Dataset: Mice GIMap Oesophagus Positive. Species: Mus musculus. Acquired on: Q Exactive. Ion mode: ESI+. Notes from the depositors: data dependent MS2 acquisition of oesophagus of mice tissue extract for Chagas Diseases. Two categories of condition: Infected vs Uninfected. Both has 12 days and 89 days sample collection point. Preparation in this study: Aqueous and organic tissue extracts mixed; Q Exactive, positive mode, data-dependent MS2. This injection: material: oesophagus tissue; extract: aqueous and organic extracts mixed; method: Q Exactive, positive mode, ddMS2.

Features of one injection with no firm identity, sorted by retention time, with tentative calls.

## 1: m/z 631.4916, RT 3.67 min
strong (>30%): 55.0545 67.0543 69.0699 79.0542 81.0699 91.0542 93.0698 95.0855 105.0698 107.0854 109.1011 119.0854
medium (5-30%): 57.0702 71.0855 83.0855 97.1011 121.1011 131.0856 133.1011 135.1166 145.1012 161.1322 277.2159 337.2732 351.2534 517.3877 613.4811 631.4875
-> C39H67O6+; most likely C39H66O6 as [M+H]+. No structure assigned.
Peaks: 631.4875: C39H67O6+ precursor; 613.4811: C39H65O5+ (H2O lost); 517.3877: C32H53O5+; 351.2534: C21H35O4+; 337.2732: C21H37O3+; 277.2159: C18H29O2+; 161.1322: C12H17+; 145.1012: C11H13+; 135.1166: C10H15+; 133.1011: C10H13+; 131.0856: C10H11+; 119.0854: C9H11+; 109.1011: C8H13+; 107.0854: C8H11+; 105.0698: C8H9+; 97.1011: C7H13+; 95.0855: C7H11+; 93.0698: C7H9+; 91.0542: C7H7+; 83.0855: C6H11+; 81.0699: C6H9+; 79.0542: C6H7+; 71.0855: C5H11+; 69.0699: C5H9+; 67.0543: C5H7+; 57.0702: C4H9+; 55.0545: C4H7+

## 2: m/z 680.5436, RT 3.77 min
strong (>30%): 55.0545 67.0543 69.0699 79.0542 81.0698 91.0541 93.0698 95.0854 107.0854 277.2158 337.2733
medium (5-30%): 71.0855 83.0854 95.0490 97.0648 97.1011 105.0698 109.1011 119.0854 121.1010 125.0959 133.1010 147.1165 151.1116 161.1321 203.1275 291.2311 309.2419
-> Ion formula probably C40H74NO7+.
Peaks: 337.2733: C21H37O3+; 309.2419: C19H33O3+; 291.2311: C19H31O2+; 277.2158: C18H29O2+; 203.1275: C10H19O4+; 161.1321: C12H17+; 151.1116: C10H15O+; 147.1165: C11H15+; 133.1010: C10H13+; 125.0959: C8H13O+; 119.0854: C9H11+; 109.1011: C8H13+; 107.0854: C8H11+; 105.0698: C8H9+; 97.1011: C7H13+; 97.0648: C6H9O+; 95.0854: C7H11+; 95.0490: C6H7O+; 93.0698: C7H9+; 91.0541: C7H7+; 83.0854: C6H11+; 81.0698: C6H9+; 79.0542: C6H7+; 71.0855: C5H11+; 69.0699: C5H9+; 67.0543: C5H7+; 55.0545: C4H7+

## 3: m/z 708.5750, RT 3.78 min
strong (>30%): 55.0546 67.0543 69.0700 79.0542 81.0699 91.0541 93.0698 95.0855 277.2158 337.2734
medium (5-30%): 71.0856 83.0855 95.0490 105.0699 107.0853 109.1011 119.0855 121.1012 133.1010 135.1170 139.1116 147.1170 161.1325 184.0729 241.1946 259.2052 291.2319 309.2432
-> Formula candidates: C42H78NO7+ (100% of fragment height). Top candidate: [M+H]+ of C42H77NO7. If C42H78NO7+: fragment formulas: 337.2734 C21H37O3+, 309.2432 C19H33O3+, 291.2319 C19H31O2+, 277.2158 C18H29O2+, 259.2052 C18H27O+, 241.1946 C18H25+, 161.1325 C12H17+, 147.1170 C11H15+, 139.1116 C9H15O+, 135.1170 C10H15+, 133.1010 C10H13+, 119.0855 C9H11+, 109.1011 C8H13+, 107.0853 C8H11+, 105.0699 C8H9+, 95.0855 C7H11+, 95.0490 C6H7O+, 93.0698 C7H9+, 91.0541 C7H7+, 83.0855 C6H11+, 81.0699 C6H9+, 79.0542 C6H7+, 71.0856 C5H11+, 69.0700 C5H9+, 67.0543 C5H7+, 55.0546 C4H7+.

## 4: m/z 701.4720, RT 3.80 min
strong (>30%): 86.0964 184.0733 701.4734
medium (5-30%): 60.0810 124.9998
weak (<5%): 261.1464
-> By mass alone: 86.0964 C5H12N+, 60.0810 C3H10N+.

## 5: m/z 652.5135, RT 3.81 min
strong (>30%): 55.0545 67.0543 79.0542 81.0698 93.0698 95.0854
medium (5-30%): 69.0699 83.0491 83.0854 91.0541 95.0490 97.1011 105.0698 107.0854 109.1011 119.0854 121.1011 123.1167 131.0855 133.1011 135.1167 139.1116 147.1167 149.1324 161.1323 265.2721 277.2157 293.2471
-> C38H70NO7+; most likely C38H66O7 as [M+NH4]+. No structure assigned.
Peaks: 293.2471: C19H33O2+; 277.2157: C18H29O2+; 161.1323: C12H17+; 149.1324: C11H17+; 147.1167: C11H15+; 139.1116: C9H15O+; 135.1167: C10H15+; 133.1011: C10H13+; 131.0855: C10H11+; 123.1167: C9H15+; 119.0854: C9H11+; 109.1011: C8H13+; 107.0854: C8H11+; 105.0698: C8H9+; 97.1011: C7H13+; 95.0854: C7H11+; 95.0490: C6H7O+; 93.0698: C7H9+; 91.0541: C7H7+; 83.0854: C6H11+; 83.0491: C5H7O+; 81.0698: C6H9+; 79.0542: C6H7+; 69.0699: C5H9+; 67.0543: C5H7+; 55.0545: C4H7+

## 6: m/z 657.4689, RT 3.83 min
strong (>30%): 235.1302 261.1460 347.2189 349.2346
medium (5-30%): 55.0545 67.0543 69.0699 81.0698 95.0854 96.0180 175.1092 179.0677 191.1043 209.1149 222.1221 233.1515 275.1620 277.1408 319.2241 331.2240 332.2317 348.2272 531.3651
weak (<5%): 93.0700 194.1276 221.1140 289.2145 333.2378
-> C38H66NaO7+; most likely C38H66O7 as [M+Na]+. No structure assigned. Another ion of the same compound would help confirm this.
Peaks: 531.3651: C30H52NaO6+; 349.2346: C19H34NaO4+; 347.2189: C19H32NaO4+; 331.2240: C19H32NaO3+; 319.2241: C18H32NaO3+; 289.2145: C17H30NaO2+; 277.1408: C14H22NaO4+; 275.1620: C15H24NaO3+; 261.1460: C14H22NaO3+; 235.1302: C12H20NaO3+; 233.1515: C13H22NaO2+; 221.1140: C11H18NaO3+; 209.1149: C10H18NaO3+; 191.1043: C10H16NaO2+; 179.0677: C8H12NaO3+; 175.1092: C10H16NaO+; 95.0854: C7H11+; 93.0700: C7H9+; 81.0698: C6H9+; 69.0699: C5H9+; 67.0543: C5H7+; 55.0545: C4H7+

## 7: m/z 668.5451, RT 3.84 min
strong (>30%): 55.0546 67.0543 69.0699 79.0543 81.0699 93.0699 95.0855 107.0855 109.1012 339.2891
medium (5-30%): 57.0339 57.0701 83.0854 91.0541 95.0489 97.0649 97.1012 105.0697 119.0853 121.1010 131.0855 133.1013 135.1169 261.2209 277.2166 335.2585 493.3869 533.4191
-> Ion formula probably C39H74NO7+.
Peaks: 493.3869: C30H53O5+; 339.2891: C21H39O3+; 335.2585: C21H35O3+; 277.2166: C18H29O2+; 261.2209: C18H29O+; 135.1169: C10H15+; 133.1013: C10H13+; 131.0855: C10H11+; 119.0853: C9H11+; 109.1012: C8H13+; 107.0855: C8H11+; 105.0697: C8H9+; 97.1012: C7H13+; 97.0649: C6H9O+; 95.0855: C7H11+; 95.0489: C6H7O+; 93.0699: C7H9+; 91.0541: C7H7+; 83.0854: C6H11+; 81.0699: C6H9+; 79.0543: C6H7+; 69.0699: C5H9+; 67.0543: C5H7+; 57.0701: C4H9+; 57.0339: C3H5O+; 55.0546: C4H7+

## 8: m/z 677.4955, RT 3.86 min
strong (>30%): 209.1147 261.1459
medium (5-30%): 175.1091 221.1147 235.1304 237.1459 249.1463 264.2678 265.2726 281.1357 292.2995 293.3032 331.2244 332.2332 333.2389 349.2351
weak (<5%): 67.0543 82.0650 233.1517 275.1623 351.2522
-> Ion formula probably C38H70NaO8+.
Peaks: 351.2522: C21H35O4+; 349.2351: C19H34NaO4+; 333.2389: C19H34NaO3+; 331.2244: C19H32NaO3+; 281.1357: C13H22NaO5+; 275.1623: C15H24NaO3+; 261.1459: C14H22NaO3+; 249.1463: C13H22NaO3+; 237.1459: C12H22NaO3+; 235.1304: C12H20NaO3+; 233.1517: C13H22NaO2+; 221.1147: C11H18NaO3+; 209.1147: C10H18NaO3+; 175.1091: C10H16NaO+; 67.0543: C5H7+

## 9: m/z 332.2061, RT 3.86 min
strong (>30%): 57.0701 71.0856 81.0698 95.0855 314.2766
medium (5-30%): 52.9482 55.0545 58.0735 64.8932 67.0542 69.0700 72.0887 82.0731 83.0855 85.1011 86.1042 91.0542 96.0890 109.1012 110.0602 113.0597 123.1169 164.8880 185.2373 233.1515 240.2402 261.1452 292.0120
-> By mass alone: 123.1169 C9H15+, 113.0597 C6H9O2+, 110.0602 C6H8NO+, 109.1012 C8H13+, 95.0855 C7H11+, 91.0542 C7H7+, 85.1011 C6H13+, 83.0855 C6H11+, 81.0698 C6H9+, 71.0856 C5H11+, 69.0700 C5H9+, 67.0542 C5H7+, 57.0701 C4H9+, 55.0545 C4H7+.

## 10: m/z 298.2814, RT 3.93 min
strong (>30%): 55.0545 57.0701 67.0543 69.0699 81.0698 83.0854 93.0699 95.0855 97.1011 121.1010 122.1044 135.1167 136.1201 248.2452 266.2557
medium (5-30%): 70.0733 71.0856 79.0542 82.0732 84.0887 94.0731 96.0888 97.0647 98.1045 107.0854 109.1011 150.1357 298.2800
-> Composition C19H37O2+; not identified further. Likely class: Fatty Acyls. The selected precursor is its M+1 isotope peak.

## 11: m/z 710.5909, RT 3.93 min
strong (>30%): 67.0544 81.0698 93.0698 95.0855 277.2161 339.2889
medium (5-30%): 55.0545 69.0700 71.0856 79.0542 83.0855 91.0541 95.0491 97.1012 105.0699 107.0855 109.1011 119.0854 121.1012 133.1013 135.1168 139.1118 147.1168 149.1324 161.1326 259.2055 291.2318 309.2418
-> Formula candidates: C42H80NO7+ (100% of fragment height). Top candidate: [M+H]+ of C42H79NO7. If C42H80NO7+: main product ions: 339.2889 C21H39O3+, 309.2418 C19H33O3+, 291.2318 C19H31O2+, 277.2161 C18H29O2+, 259.2055 C18H27O+, 161.1326 C12H17+, 149.1324 C11H17+, 147.1168 C11H15+, 139.1118 C9H15O+, 135.1168 C10H15+, 133.1013 C10H13+, 119.0854 C9H11+, 109.1011 C8H13+, 107.0855 C8H11+, 105.0699 C8H9+, 97.1012 C7H13+, 95.0855 C7H11+, 95.0491 C6H7O+, 93.0698 C7H9+, 91.0541 C7H7+, 83.0855 C6H11+, 81.0698 C6H9+, 79.0542 C6H7+, 71.0856 C5H11+, 69.0700 C5H9+, 67.0544 C5H7+, 55.0545 C4H7+.

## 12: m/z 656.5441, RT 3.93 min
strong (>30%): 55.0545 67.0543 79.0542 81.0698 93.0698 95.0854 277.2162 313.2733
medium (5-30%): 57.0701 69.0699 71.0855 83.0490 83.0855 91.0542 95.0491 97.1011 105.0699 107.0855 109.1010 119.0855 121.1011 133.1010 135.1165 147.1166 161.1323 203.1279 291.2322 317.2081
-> Formula candidates: C38H74NO7+ (100% of fragment height). If C38H74NO7+: peaks explained: 313.2733 C19H37O3+, 291.2322 C19H31O2+, 277.2162 C18H29O2+, 203.1279 C10H19O4+, 161.1323 C12H17+, 147.1166 C11H15+, 135.1165 C10H15+, 133.1010 C10H13+, 119.0855 C9H11+, 109.1010 C8H13+, 107.0855 C8H11+, 105.0699 C8H9+, 97.1011 C7H13+, 95.0854 C7H11+, 95.0491 C6H7O+, 93.0698 C7H9+, 91.0542 C7H7+, 83.0855 C6H11+, 83.0490 C5H7O+, 81.0698 C6H9+, 79.0542 C6H7+, 71.0855 C5H11+, 69.0699 C5H9+, 67.0543 C5H7+, 57.0701 C4H9+, 55.0545 C4H7+.

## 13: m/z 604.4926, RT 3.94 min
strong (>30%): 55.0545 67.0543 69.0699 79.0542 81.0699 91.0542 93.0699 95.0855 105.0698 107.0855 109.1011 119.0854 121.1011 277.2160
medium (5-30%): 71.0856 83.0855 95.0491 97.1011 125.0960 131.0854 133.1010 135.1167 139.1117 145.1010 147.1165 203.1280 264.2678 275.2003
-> C37H66NO5+; most likely C37H62O5 as [M+NH4]+. No structure assigned. Likely class: Glycerolipids.
Peaks: 277.2160: C18H29O2+; 275.2003: C18H27O2+; 264.2678: C18H34N+; 203.1280: C10H19O4+; 147.1165: C11H15+; 145.1010: C11H13+; 139.1117: C9H15O+; 135.1167: C10H15+; 133.1010: C10H13+; 131.0854: C10H11+; 125.0960: C8H13O+; 119.0854: C9H11+; 109.1011: C8H13+; 107.0855: C8H11+; 105.0698: C8H9+; 97.1011: C7H13+; 95.0855: C7H11+; 95.0491: C6H7O+; 93.0699: C7H9+; 91.0542: C7H7+; 83.0855: C6H11+; 81.0699: C6H9+; 79.0542: C6H7+; 71.0856: C5H11+; 69.0699: C5H9+; 67.0543: C5H7+; 55.0545: C4H7+

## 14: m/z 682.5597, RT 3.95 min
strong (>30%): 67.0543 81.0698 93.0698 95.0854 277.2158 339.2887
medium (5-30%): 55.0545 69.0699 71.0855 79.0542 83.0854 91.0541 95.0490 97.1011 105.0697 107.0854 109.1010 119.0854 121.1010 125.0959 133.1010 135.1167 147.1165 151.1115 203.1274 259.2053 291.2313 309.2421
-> Ion formula probably C40H76NO7+. Another ion of the same compound would help confirm this.
Peaks: 339.2887: C21H39O3+; 309.2421: C19H33O3+; 291.2313: C19H31O2+; 277.2158: C18H29O2+; 259.2053: C18H27O+; 203.1274: C10H19O4+; 151.1115: C10H15O+; 147.1165: C11H15+; 135.1167: C10H15+; 133.1010: C10H13+; 125.0959: C8H13O+; 119.0854: C9H11+; 109.1010: C8H13+; 107.0854: C8H11+; 105.0697: C8H9+; 97.1011: C7H13+; 95.0854: C7H11+; 95.0490: C6H7O+; 93.0698: C7H9+; 91.0541: C7H7+; 83.0854: C6H11+; 81.0698: C6H9+; 79.0542: C6H7+; 71.0855: C5H11+; 69.0699: C5H9+; 67.0543: C5H7+; 55.0545: C4H7+

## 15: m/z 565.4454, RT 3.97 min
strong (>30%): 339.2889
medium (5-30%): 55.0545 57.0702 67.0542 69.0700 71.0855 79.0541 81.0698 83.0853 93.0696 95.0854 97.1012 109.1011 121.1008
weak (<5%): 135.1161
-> Ion formula probably C34H61O6+.
Peaks: 339.2889: C21H39O3+; 135.1161: C10H15+; 109.1011: C8H13+; 97.1012: C7H13+; 95.0854: C7H11+; 93.0696: C7H9+; 83.0853: C6H11+; 81.0698: C6H9+; 79.0541: C6H7+; 71.0855: C5H11+; 69.0700: C5H9+; 67.0542: C5H7+; 57.0702: C4H9+; 55.0545: C4H7+

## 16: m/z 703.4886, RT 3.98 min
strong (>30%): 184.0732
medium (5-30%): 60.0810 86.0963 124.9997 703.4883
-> By mass alone: 86.0963 C5H12N+, 60.0810 C3H10N+.

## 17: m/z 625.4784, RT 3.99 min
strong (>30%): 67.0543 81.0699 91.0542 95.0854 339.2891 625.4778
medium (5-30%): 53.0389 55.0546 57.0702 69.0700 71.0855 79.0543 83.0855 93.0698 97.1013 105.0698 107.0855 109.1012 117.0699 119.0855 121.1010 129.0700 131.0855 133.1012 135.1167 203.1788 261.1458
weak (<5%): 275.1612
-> Formula candidates: C35H65N2O7+ (97% of fragment height); C33H70O8P+ (97% of fragment height). By mass alone: 135.1167 C10H15+, 133.1012 C10H13+, 131.0855 C10H11+, 129.0700 C10H9+, 119.0855 C9H11+, 117.0699 C9H9+, 109.1012 C8H13+, 107.0855 C8H11+, 105.0698 C8H9+, 97.1013 C7H13+, 95.0854 C7H11+, 93.0698 C7H9+, 91.0542 C7H7+, 83.0855 C6H11+, 81.0699 C6H9+, 79.0543 C6H7+, 71.0855 C5H11+, 69.0700 C5H9+, 67.0543 C5H7+, 57.0702 C4H9+, 55.0546 C4H7+, 53.0389 C4H5+. Commonly read as 91.0542 (benzyl or tropylium), though other structures fit.

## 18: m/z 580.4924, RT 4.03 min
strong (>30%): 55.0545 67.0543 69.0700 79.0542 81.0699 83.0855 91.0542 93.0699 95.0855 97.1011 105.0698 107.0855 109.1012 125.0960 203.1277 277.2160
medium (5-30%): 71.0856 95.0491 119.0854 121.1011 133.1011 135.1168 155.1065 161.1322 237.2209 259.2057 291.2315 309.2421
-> Ion formula probably C35H66NO5+.
Peaks: 309.2421: C19H33O3+; 291.2315: C19H31O2+; 277.2160: C18H29O2+; 259.2057: C18H27O+; 237.2209: C16H29O+; 203.1277: C10H19O4+; 161.1322: C12H17+; 155.1065: C9H15O2+; 135.1168: C10H15+; 133.1011: C10H13+; 125.0960: C8H13O+; 119.0854: C9H11+; 109.1012: C8H13+; 107.0855: C8H11+; 105.0698: C8H9+; 97.1011: C7H13+; 95.0855: C7H11+; 95.0491: C6H7O+; 93.0699: C7H9+; 91.0542: C7H7+; 83.0855: C6H11+; 81.0699: C6H9+; 79.0542: C6H7+; 71.0856: C5H11+; 69.0700: C5H9+; 67.0543: C5H7+; 55.0545: C4H7+

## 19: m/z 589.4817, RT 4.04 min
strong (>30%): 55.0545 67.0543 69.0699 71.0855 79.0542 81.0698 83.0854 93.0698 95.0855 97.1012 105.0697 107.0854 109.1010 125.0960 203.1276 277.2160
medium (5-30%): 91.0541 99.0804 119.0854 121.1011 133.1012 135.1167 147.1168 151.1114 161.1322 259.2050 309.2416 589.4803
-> Ion formula probably C37H65O5+.
Peaks: 589.4803: C37H65O5+ precursor; 309.2416: C19H33O3+; 277.2160: C18H29O2+; 259.2050: C18H27O+; 203.1276: C10H19O4+; 161.1322: C12H17+; 151.1114: C10H15O+; 147.1168: C11H15+; 135.1167: C10H15+; 133.1012: C10H13+; 125.0960: C8H13O+; 119.0854: C9H11+; 109.1010: C8H13+; 107.0854: C8H11+; 105.0697: C8H9+; 99.0804: C6H11O+; 97.1012: C7H13+; 95.0855: C7H11+; 93.0698: C7H9+; 91.0541: C7H7+; 83.0854: C6H11+; 81.0698: C6H9+; 79.0542: C6H7+; 71.0855: C5H11+; 69.0699: C5H9+; 67.0543: C5H7+; 55.0545: C4H7+
